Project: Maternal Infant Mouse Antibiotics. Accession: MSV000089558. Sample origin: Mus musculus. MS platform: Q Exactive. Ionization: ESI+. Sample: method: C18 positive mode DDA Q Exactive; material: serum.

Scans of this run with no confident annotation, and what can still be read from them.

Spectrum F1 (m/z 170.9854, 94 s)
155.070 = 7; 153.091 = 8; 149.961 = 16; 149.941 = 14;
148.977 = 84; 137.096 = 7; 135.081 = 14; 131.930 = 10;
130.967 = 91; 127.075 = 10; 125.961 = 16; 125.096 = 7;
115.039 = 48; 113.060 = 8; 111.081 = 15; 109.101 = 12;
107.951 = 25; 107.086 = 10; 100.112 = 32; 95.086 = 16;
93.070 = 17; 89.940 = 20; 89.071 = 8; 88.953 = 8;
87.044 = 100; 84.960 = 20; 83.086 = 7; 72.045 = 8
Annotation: Likely inorganic or metal-containing ion. Estimated probability 0.80.

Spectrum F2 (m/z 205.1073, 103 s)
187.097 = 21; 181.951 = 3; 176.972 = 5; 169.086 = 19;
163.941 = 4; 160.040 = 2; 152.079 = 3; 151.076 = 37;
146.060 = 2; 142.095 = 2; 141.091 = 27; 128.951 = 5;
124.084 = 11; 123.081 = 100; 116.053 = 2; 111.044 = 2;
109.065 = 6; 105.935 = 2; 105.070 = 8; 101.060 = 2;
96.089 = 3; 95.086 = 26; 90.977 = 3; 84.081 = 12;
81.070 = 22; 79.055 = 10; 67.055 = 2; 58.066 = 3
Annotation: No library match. Formula: undetermined. Losses from the precursor: H2O to 187.097, 2 H2O to 169.086, 3 H2O to 151.076, CH2O2 + H2O to 141.091. By mass alone: 141.091 C8H13O2+, 95.086 C7H11+, 84.081 C5H10N+, 81.070 C6H9+.

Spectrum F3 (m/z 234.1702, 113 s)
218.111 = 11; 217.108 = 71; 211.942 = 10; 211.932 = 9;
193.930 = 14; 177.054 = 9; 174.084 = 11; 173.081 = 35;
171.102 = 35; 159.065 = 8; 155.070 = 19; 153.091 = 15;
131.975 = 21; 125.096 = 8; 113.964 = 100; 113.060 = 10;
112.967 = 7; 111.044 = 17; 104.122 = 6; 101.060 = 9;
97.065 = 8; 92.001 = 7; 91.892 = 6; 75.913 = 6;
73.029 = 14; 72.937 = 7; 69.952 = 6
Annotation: Ion formula C11H24NO4+; adduct and structure open. This scan alone may not settle the call. Much of the strong signal is not assigned to this ion.

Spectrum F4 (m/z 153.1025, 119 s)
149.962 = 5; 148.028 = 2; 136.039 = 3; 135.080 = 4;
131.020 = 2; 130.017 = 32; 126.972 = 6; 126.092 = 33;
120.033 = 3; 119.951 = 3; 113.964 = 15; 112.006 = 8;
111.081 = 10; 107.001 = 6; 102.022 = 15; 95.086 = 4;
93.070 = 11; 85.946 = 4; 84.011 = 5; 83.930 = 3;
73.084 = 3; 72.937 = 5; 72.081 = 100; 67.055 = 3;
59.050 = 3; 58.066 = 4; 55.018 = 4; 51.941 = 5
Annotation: [M+H-H2O]+ of C8H14N2O2; best candidate, uncertain: Levetiracetam, CCC(C(N)=O)N1CCCC1=O. Estimated probability 0.54.
Candidates for C8H14N2O2 [M+H-H2O]+, with the chance of each: Levetiracetam, CCC(C(N)=O)N1CCCC1=O: 54%; not listed: 46%
Peak assignments: 55.018 = C3H3O+ loss of C5H10N2; 58.066 = C3H8N+ loss of C5H5NO; 72.081 = C4H10N+ loss of C4H3NO; 93.070 = C7H9+ loss of CH4N2O; 95.086 = C7H11+ loss of CH2N2O; 111.081 = C7H11O+ loss of CH2N2; 126.092 = C7H12NO+ loss of HCN

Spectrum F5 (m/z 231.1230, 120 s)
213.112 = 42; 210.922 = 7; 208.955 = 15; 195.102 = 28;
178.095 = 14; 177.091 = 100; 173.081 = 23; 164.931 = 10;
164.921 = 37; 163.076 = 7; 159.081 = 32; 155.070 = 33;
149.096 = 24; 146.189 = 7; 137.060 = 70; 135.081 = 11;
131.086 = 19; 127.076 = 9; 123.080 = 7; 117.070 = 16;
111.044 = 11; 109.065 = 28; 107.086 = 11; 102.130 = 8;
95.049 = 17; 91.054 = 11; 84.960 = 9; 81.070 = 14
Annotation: Likely formula C11H18O5 ([M+H]+, ion C11H19O5+). This scan alone may not settle the call. Estimated probability 0.80.
Peak assignments: 81.070 = C6H9+ loss of C5H10O5; 91.054 = C7H7+ loss of C4H12O5; 95.049 = C6H7O+ loss of C5H12O4; 107.086 = C8H11+ loss of C3H8O5; 109.065 = C7H9O+ loss of C4H10O4; 111.044 = C6H7O2+ loss of C5H12O3; 117.070 = C9H9+ loss of C2H10O5; 123.080 = C8H11O+ loss of C3H8O4; 127.076 = C7H11O2+ loss of C4H8O3; 131.086 = C10H11+ loss of CH8O5; 135.081 = C9H11O+ loss of C2H8O4; 137.060 = C8H9O2+ loss of C3H10O3; 149.096 = C10H13O+ loss of CH6O4; 155.070 = C8H11O3+ loss of C3H8O2; 159.081 = C11H11O+ loss of H8O4; 163.076 = C10H11O2+ loss of CH8O3; 173.081 = C8H13O4+ loss of C3H6O; 177.091 = C11H13O2+ loss of 3 H2O; 195.102 = C11H15O3+ loss of 2 H2O; 213.112 = C11H17O4+ loss of H2O

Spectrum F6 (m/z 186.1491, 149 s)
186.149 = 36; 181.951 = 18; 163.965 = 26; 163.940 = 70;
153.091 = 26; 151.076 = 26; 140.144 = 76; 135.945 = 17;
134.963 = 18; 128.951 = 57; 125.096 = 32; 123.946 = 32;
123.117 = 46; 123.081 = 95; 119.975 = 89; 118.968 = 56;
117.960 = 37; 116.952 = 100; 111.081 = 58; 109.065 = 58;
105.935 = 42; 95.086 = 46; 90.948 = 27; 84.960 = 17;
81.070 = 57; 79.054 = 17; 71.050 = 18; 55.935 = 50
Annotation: Ion formula C10H20NO2+; adduct and structure open. Much of the strong signal is not assigned to this ion.

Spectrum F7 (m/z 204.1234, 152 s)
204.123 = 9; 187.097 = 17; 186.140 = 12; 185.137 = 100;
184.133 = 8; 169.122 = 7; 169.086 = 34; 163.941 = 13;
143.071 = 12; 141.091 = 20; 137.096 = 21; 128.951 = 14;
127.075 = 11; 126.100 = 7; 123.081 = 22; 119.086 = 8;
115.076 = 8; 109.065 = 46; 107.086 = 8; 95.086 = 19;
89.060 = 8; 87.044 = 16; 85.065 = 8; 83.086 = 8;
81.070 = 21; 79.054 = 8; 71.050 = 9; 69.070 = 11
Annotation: Tentative composition C9H18NO4+. Estimated probability 0.77.
Peak assignments: 69.070 = C5H9+ loss of C4H9NO4; 71.050 = C4H7O+ loss of C5H11NO3; 79.054 = C6H7+ loss of C3H11NO4; 81.070 = C6H9+ loss of C3H9NO4; 83.086 = C6H11+ loss of C3H7NO4; 85.065 = C5H9O+ loss of C4H9NO3; 87.044 = C4H7O2+ loss of C5H11NO2; 89.060 = C4H9O2+ loss of C5H9NO2; 95.086 = C7H11+ loss of C2H7NO4; 107.086 = C8H11+ loss of CH7NO4; 109.065 = C7H9O+ loss of C2H9NO3; 115.076 = C6H11O2+ loss of C3H7NO2; 123.081 = C8H11O+ loss of CH7NO3; 127.075 = C7H11O2+ loss of C2H7NO2; 141.091 = C8H13O2+ loss of CH5NO2; 143.071 = C7H11O3+ loss of C2H7NO; 169.086 = C9H13O3+ loss of H2O + NH3; 187.097 = C9H15O4+ loss of NH3; 204.123 = C9H18NO4+ precursor

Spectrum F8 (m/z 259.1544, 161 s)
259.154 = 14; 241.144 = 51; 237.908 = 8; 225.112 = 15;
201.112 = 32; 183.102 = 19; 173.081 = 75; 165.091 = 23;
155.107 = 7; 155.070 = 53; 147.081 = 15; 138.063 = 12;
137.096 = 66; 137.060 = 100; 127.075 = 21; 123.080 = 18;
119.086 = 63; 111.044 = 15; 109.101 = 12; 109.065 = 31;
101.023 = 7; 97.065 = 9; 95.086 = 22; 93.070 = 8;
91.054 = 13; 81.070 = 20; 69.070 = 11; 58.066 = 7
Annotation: Ion formula C13H23O5+; adduct and structure open. This scan alone may not settle the call. Estimated probability 0.97.
Peak assignments: 69.070 = C5H9+ loss of C8H14O5; 81.070 = C6H9+ loss of C7H14O5; 91.054 = C7H7+ loss of C6H16O5; 93.070 = C7H9+ loss of C6H14O5; 95.086 = C7H11+ loss of C6H12O5; 97.065 = C6H9O+ loss of C7H14O4; 101.023 = C4H5O3+ loss of C9H18O2; 109.065 = C7H9O+ loss of C6H14O4; 109.101 = C8H13+ loss of C5H10O5; 111.044 = C6H7O2+ loss of C7H16O3; 119.086 = C9H11+ loss of C4H12O5; 123.080 = C8H11O+ loss of C5H12O4; 127.075 = C7H11O2+ loss of C6H12O3; 137.060 = C8H9O2+ loss of C5H14O3; 137.096 = C9H13O+ loss of C4H10O4; 147.081 = C10H11O+ loss of C3H12O4; 155.070 = C8H11O3+ loss of C5H12O2; 155.107 = C9H15O2+ loss of C4H8O3; 165.091 = C10H13O2+ loss of C3H10O3; 173.081 = C8H13O4+ loss of C5H10O; 183.102 = C10H15O3+ loss of C3H8O2; 201.112 = C10H17O4+ loss of C3H6O; 225.112 = C12H17O4+ loss of CH6O; 241.144 = C13H21O4+ loss of H2O; 259.154 = C13H23O5+ precursor

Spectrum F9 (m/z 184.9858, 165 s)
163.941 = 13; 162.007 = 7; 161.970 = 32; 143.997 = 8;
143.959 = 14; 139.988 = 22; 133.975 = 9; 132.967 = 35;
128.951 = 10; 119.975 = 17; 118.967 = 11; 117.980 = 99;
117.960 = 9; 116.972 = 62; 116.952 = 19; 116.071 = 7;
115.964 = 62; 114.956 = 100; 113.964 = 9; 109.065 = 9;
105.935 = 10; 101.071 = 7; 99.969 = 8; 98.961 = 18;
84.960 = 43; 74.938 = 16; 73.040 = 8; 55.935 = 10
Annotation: Likely inorganic or metal-containing ion. Estimated probability 0.80.

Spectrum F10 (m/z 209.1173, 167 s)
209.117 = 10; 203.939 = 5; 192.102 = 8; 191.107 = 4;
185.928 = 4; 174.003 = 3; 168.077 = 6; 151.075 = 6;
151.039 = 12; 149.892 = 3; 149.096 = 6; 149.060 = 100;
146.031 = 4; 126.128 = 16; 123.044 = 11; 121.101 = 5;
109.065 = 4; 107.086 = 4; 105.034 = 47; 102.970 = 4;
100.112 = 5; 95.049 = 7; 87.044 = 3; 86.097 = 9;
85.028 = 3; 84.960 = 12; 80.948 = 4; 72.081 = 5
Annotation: Likely formula C12H16O3 ([M+H]+, ion C12H17O3+). Estimated probability 0.82.
Peak assignments: 95.049 = C6H7O+ loss of C6H10O2; 105.034 = C7H5O+ loss of C5H12O2; 107.086 = C8H11+ loss of C4H6O3; 121.101 = C9H13+ loss of C3H4O3; 123.044 = C7H7O2+ loss of C5H10O; 149.060 = C9H9O2+ loss of C3H8O; 149.096 = C10H13O+ loss of C2H4O2; 151.039 = C8H7O3+ loss of C4H10; 151.075 = C9H11O2+ loss of C3H6O; 191.107 = C12H15O2+ loss of H2O; 209.117 = C12H17O3+ precursor

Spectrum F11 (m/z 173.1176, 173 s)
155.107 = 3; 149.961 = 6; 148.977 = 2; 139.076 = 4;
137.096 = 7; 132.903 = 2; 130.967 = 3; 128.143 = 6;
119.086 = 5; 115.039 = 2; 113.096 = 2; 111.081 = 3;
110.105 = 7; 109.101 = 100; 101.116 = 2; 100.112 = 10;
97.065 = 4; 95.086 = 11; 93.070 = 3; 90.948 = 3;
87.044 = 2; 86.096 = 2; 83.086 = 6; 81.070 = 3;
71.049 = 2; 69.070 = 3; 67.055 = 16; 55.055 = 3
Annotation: Likely formula C9H16O3 ([M+H]+, ion C9H17O3+). Estimated probability 0.84.
Peak assignments: 67.055 = C5H7+ loss of C4H10O3; 83.086 = C6H11+ loss of C3H6O3; 95.086 = C7H11+ loss of C2H6O3; 97.065 = C6H9O+ loss of C3H8O2; 109.101 = C8H13+ loss of CH2O2 + H2O; 119.086 = C9H11+ loss of 3 H2O; 137.096 = C9H13O+ loss of 2 H2O

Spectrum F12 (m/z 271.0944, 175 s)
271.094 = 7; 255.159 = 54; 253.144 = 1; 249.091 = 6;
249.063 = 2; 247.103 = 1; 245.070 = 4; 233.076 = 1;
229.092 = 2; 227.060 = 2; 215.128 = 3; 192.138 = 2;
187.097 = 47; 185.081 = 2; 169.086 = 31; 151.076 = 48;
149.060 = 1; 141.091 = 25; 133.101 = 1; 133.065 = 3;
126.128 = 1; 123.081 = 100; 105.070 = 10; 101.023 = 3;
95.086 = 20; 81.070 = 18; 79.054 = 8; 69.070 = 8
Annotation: Tentatively 8-(3-hydroxypropoxy)-8-oxooctanoic acid, O=C(O)CCCCCCC(=O)OCCCO or a related isomer (C11H20O5, [M+K]+). This ion alone may not settle the call. Estimated probability 0.51.
Peak assignments: 69.070 = C5H9+; 79.054 = C6H7+ loss of C5H13KO5; 81.070 = C6H9+ loss of C5H11KO5; 95.086 = C7H11+ loss of C4H9KO5; 105.070 = C8H9+ loss of C3H11KO5; 123.081 = C8H11O+ loss of C3H9KO4; 141.091 = C8H13O2+ loss of C3H7KO3; 151.076 = C9H11O2+ loss of C2H9KO3; 169.086 = C9H13O3+ loss of C2H7KO2; 187.097 = C9H15O4+ loss of C2H5KO; 271.094 = C11H20KO5+ precursor

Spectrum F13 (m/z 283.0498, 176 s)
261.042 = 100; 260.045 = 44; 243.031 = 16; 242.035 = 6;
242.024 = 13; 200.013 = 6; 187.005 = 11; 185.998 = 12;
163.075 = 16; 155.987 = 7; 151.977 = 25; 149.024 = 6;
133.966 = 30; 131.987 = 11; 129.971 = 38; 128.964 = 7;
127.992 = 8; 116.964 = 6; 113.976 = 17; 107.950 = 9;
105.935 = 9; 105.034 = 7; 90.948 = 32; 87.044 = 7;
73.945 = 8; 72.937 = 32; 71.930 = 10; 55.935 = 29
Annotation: Likely inorganic or metal-containing ion. Estimated probability 0.80.

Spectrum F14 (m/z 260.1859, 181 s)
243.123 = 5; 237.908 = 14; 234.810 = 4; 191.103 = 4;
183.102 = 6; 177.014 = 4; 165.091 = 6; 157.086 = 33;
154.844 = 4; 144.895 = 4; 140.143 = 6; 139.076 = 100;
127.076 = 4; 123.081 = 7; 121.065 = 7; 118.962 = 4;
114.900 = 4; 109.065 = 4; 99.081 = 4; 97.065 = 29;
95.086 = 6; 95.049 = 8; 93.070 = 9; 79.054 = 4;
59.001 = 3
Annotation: Likely formula C13H22O4 ([M+NH4]+, ion C13H26NO4+). Estimated probability 0.78.
Peak assignments: 79.054 = C6H7+ loss of C7H19NO4; 93.070 = C7H9+ loss of C6H17NO4; 95.049 = C6H7O+ loss of C7H19NO3; 95.086 = C7H11+ loss of C6H15NO4; 97.065 = C6H9O+ loss of C7H17NO3; 109.065 = C7H9O+ loss of C6H17NO3; 121.065 = C8H9O+ loss of C5H17NO3; 123.081 = C8H11O+ loss of C5H15NO3; 139.076 = C8H11O2+ loss of C5H15NO2; 157.086 = C8H13O3+ loss of C5H13NO; 165.091 = C10H13O2+ loss of C3H13NO2; 183.102 = C10H15O3+ loss of C3H11NO

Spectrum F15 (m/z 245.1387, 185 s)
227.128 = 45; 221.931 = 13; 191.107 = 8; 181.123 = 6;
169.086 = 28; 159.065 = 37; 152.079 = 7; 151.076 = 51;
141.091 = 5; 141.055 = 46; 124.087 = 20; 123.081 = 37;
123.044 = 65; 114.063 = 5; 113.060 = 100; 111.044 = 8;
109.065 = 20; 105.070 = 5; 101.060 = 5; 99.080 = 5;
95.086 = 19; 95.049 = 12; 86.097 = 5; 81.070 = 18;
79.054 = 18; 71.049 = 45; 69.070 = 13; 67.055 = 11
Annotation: Likely formula C12H20O5 ([M+H]+, ion C12H21O5+). Estimated probability 0.87.
Peak assignments: 67.055 = C5H7+ loss of C7H14O5; 69.070 = C5H9+ loss of C7H12O5; 71.049 = C4H7O+ loss of C8H14O4; 79.054 = C6H7+ loss of C6H14O5; 81.070 = C6H9+ loss of C6H12O5; 95.049 = C6H7O+ loss of C6H14O4; 95.086 = C7H11+ loss of C5H10O5; 99.080 = C6H11O+ loss of C6H10O4; 101.060 = C5H9O2+ loss of C7H12O3; 105.070 = C8H9+ loss of C4H12O5; 109.065 = C7H9O+ loss of C5H12O4; 111.044 = C6H7O2+ loss of C6H14O3; 113.060 = C6H9O2+ loss of C6H12O3; 123.044 = C7H7O2+ loss of C5H14O3; 123.081 = C8H11O+ loss of C4H10O4; 141.055 = C7H9O3+ loss of C5H12O2; 141.091 = C8H13O2+ loss of C4H8O3; 151.076 = C9H11O2+ loss of C3H10O3; 159.065 = C7H11O4+ loss of C5H10O; 169.086 = C9H13O3+ loss of C3H8O2; 181.123 = C11H17O2+ loss of CH2O2 + H2O; 191.107 = C12H15O2+ loss of 3 H2O; 227.128 = C12H19O4+ loss of H2O

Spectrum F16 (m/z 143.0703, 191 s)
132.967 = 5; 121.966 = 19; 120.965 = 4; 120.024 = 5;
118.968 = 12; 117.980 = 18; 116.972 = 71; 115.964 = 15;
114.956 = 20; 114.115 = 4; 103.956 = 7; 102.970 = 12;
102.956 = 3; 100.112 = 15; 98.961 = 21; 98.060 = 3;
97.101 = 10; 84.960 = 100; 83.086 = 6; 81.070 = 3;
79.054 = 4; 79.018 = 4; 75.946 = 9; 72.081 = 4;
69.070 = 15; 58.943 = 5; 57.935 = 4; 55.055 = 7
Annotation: Likely formula C7H10O3 ([M+H]+, ion C7H11O3+). Much of the strong signal is not assigned to this ion.

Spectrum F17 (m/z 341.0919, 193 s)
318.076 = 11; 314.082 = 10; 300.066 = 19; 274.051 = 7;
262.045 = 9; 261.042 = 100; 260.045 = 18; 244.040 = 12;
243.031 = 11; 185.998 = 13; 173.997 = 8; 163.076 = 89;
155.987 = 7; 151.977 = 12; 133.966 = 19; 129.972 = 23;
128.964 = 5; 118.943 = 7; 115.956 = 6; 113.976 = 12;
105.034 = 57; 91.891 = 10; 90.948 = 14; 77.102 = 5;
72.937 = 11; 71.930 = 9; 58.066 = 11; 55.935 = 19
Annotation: Probably not a sample metabolite as such: iron adduct ion, FeC14H23NO5+. Estimated probability 0.85.

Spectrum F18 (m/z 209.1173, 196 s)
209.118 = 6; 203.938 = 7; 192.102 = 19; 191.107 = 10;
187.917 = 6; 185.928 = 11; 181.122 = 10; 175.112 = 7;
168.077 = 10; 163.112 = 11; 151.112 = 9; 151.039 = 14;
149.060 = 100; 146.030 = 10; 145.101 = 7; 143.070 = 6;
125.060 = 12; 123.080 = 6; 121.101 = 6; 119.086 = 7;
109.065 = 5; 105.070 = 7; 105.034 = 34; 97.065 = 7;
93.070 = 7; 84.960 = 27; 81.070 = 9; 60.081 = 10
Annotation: Likely formula C12H16O3 ([M+H]+, ion C12H17O3+). Estimated probability 0.85.
Peak assignments: 81.070 = C6H9+ loss of C6H8O3; 93.070 = C7H9+ loss of C5H8O3; 97.065 = C6H9O+ loss of C6H8O2; 105.034 = C7H5O+ loss of C5H12O2; 105.070 = C8H9+ loss of C4H8O3; 109.065 = C7H9O+ loss of C5H8O2; 119.086 = C9H11+ loss of C3H6O3; 121.101 = C9H13+ loss of C3H4O3; 123.080 = C8H11O+ loss of C4H6O2; 125.060 = C7H9O2+ loss of C5H8O; 143.070 = C7H11O3+ loss of C5H6; 145.101 = C11H13+ loss of CH2O2 + H2O; 149.060 = C9H9O2+ loss of C3H8O; 151.039 = C8H7O3+ loss of C4H10; 151.112 = C10H15O+ loss of C2H2O2; 163.112 = C11H15O+ loss of CH2O2; 181.122 = C11H17O2+ loss of CO; 191.107 = C12H15O2+ loss of H2O; 209.118 = C12H17O3+ precursor

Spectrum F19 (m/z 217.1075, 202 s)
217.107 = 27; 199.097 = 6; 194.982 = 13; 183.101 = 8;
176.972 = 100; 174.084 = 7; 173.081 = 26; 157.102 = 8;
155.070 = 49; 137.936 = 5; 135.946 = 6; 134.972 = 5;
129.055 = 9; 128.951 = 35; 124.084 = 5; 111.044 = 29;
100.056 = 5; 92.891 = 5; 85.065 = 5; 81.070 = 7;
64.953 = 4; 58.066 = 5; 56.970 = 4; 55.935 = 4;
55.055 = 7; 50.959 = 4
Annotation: Tentative composition C10H17O5+. The call may need more than this one scan. Much of the strong signal is not assigned to this ion.
